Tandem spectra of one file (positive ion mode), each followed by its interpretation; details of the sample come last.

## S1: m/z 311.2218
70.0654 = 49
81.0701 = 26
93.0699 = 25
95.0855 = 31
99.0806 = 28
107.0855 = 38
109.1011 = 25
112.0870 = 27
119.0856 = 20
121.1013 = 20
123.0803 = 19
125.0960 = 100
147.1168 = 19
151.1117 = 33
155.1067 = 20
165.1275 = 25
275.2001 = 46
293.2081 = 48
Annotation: Mass differences fit 2 H2O to 275.2001. By mass alone: 125.0960 C8H13O+, 107.0855 C8H11+, 70.0654 C4H8N+. Eluted at 227 s.

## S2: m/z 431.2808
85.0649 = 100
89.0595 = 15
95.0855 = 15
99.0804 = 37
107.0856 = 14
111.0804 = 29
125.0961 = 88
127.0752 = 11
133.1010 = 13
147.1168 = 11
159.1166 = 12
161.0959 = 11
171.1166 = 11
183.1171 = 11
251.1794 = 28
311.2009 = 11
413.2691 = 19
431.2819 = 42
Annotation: Best ion formula, uncertain: C26H39O5+. This scan alone may not settle the call. (p = 0.81). Eluted at 228 s.

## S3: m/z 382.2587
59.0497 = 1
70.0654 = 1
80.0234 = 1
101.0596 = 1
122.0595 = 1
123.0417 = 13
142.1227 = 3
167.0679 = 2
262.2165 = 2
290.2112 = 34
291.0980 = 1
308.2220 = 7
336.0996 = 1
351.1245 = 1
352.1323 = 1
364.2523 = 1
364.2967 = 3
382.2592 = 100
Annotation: Composition C21H36NO5+; not identified further. This scan alone may not settle the call. (p = 0.95). Eluted at 229 s.

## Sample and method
Source given for the study: environmental samples
Instrument: Q Exactive
Method: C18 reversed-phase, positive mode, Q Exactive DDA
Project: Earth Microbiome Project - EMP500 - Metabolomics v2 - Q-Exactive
